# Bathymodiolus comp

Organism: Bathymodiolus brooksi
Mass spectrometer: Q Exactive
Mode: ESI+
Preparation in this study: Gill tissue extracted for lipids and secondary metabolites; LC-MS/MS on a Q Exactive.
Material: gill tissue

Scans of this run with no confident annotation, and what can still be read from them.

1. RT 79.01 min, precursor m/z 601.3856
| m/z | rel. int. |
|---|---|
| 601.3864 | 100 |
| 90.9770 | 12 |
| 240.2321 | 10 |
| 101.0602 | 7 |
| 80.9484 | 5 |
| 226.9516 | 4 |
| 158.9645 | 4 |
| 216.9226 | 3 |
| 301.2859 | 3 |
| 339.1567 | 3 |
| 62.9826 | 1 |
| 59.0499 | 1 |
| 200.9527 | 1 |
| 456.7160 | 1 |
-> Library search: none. No confident formula. By mass alone: 101.0602 C5H9O2+.

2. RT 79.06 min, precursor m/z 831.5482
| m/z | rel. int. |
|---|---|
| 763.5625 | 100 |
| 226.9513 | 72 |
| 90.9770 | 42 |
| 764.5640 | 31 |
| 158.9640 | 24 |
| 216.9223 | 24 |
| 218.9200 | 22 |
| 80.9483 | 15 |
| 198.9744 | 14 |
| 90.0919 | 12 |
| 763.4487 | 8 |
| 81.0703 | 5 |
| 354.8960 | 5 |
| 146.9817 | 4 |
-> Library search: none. No confident formula. By mass alone: 90.0919 C4H12NO+, 81.0703 C6H9+.

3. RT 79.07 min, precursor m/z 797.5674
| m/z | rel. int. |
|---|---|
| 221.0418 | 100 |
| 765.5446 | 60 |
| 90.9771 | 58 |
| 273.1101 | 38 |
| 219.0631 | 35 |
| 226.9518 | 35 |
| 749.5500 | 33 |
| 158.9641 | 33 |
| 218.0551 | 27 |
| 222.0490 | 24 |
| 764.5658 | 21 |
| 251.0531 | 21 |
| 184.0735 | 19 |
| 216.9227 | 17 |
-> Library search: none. No confident formula. Losses from the precursor: CH4O to 765.5446.

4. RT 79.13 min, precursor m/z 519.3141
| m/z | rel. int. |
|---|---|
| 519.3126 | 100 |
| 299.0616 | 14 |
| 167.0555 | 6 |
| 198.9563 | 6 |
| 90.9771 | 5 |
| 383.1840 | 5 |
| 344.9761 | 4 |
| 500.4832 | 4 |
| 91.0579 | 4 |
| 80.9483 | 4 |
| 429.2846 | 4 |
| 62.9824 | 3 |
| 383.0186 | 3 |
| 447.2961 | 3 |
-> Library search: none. No confident formula.

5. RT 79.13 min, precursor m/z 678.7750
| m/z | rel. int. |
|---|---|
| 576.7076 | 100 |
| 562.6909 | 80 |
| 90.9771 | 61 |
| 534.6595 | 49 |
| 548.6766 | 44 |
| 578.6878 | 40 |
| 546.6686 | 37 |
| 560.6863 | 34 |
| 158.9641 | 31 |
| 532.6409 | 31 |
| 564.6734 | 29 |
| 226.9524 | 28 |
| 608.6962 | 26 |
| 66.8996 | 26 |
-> Likely inorganic or metal-containing ion. Estimated probability 0.80.

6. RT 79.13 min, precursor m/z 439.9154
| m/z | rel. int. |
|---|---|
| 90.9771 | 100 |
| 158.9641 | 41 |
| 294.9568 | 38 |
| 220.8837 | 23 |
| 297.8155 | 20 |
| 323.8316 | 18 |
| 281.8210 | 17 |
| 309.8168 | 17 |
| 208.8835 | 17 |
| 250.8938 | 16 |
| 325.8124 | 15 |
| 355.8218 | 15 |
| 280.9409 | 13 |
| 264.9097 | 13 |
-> Likely inorganic or metal-containing ion. Estimated probability 0.80.

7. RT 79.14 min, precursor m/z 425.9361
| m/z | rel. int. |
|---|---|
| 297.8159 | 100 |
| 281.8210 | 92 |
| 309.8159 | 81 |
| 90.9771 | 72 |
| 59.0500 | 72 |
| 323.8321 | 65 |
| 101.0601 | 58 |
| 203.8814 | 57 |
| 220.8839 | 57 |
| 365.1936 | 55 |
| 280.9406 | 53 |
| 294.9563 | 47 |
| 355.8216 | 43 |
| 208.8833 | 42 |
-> Likely inorganic or metal-containing ion. Estimated probability 0.80.

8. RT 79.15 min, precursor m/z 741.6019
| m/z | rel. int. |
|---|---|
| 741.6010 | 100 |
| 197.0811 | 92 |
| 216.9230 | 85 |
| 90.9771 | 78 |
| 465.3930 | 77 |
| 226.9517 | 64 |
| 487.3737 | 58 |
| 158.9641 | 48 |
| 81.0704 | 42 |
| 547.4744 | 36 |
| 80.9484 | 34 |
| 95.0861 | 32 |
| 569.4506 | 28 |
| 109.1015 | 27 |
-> Best ion formula, uncertain: C45H82NaO6+.
Annotated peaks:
- 741.6010 C45H82NaO6+ (precursor)
- 547.4744 C35H63O4+
- 465.3930 C27H54NaO4+
- 197.0811 C10H13O4+
- 109.1015 C8H13+
- 95.0861 C7H11+
- 81.0704 C6H9+
